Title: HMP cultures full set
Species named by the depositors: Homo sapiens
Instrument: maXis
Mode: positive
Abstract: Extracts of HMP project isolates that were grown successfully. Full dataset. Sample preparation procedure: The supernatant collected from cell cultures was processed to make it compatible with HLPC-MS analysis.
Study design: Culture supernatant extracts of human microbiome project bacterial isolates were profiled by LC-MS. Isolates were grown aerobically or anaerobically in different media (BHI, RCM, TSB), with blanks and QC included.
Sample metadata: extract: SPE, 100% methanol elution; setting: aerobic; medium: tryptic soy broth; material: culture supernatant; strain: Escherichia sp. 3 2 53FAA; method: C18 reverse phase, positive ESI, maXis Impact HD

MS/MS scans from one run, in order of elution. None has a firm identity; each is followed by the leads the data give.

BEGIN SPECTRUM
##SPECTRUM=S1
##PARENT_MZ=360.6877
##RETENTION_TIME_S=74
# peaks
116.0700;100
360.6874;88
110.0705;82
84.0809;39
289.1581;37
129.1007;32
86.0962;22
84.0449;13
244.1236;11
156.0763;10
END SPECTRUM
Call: Small ions: 116.0700 C5H10NO2+, 86.0962 C5H12N+, 84.0809 C5H10N+, 84.0449 C4H6NO+. Possible markers: 86.0962 (leucine or isoleucine immonium), 84.0809 (lysine or pipecolate immonium). No formula scored well. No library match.

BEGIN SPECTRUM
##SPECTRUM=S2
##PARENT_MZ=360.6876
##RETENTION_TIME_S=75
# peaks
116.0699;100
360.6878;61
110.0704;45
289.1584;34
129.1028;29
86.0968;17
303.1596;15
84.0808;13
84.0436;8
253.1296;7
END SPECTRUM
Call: Small ions: 129.1028 C6H13N2O+, 116.0699 C5H10NO2+, 86.0968 C5H12N+, 84.0808 C5H10N+. Possible markers: 86.0968 (leucine or isoleucine immonium). No formula scored well. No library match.

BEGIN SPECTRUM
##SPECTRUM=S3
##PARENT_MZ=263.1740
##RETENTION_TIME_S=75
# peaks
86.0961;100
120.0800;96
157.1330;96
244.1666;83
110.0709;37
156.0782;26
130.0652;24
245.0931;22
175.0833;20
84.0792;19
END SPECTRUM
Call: Small ions: 130.0652 C9H8N+, 86.0961 C5H12N+. Possible markers: 130.0652 (indole methylene), 86.0961 (leucine or isoleucine immonium). Tentative formulas, best first: C15H23N2O2+, score 0.12. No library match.

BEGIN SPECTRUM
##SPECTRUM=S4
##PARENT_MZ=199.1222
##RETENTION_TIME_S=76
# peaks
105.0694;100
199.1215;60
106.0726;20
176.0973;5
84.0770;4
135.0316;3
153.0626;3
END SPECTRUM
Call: C13H15N2+; most likely C13H14N2 as [M+H]+. No structure assigned. A better scan would help confirm this. Estimated probability 0.88.
Peak assignments: 105.0694 C8H9+ | 199.1215 precursor
Candidates for C13H14N2 [M+H]+, with the chance of each: 1-[(2-methylphenyl)methyl]pyridin-4-imine, Cc1ccccc1Cn1ccc(=N)cc1: 7% | 1-[(3-methylphenyl)methyl]pyridin-4-imine, Cc1cccc(Cn2ccc(=N)cc2)c1: 4% | something else: 89%

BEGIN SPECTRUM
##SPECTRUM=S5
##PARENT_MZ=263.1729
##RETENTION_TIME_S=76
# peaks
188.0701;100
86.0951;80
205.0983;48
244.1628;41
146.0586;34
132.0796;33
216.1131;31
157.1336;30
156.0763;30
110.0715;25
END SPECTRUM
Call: Small ions: 86.0951 C5H12N+. Possible markers: 86.0951 (leucine or isoleucine immonium). No formula scored well. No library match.

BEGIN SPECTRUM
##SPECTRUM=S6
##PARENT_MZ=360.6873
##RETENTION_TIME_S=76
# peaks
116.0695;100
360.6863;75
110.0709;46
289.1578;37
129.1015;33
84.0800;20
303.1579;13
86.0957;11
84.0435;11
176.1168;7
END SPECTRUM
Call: Small ions: 116.0695 C5H10NO2+, 86.0957 C5H12N+, 84.0800 C5H10N+. Possible markers: 84.0800 (lysine or pipecolate immonium). No formula scored well. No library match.

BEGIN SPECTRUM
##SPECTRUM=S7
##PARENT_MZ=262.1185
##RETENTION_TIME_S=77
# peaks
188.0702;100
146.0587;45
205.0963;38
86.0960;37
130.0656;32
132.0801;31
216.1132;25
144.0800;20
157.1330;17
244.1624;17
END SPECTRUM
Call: Tentatively Glycyl-tryptophan, NCC(=O)NC(Cc1c[nH]c2ccccc12)C(=O)O or a related isomer (C13H15N3O3, [M+H]+). Class: Carboxylic acids and derivatives. Estimated probability 0.68.
Peak assignments: 86.0960 C5H12N+ | 130.0656 C9H8N+ | 132.0801 C9H10N+ | 144.0800 C10H10N+ | 146.0587 C9H8NO+ | 188.0702 C11H10NO2+ | 205.0963 C11H13N2O2+ | 216.1132 C12H14N3O+
Candidates for C13H15N3O3 [M+H]+, with the chance of each: Glycyl-tryptophan, NCC(=O)NC(Cc1c[nH]c2ccccc12)C(=O)O: 68% | something else: 32%

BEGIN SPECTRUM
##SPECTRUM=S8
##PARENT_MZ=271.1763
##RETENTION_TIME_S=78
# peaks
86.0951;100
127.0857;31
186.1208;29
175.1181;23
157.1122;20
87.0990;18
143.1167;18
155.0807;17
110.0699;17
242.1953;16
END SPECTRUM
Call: Small ions: 86.0951 C5H12N+. Possible markers: 86.0951 (leucine or isoleucine immonium). Tentative formulas, best first: C12H23N4O3+, score 0.16. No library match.
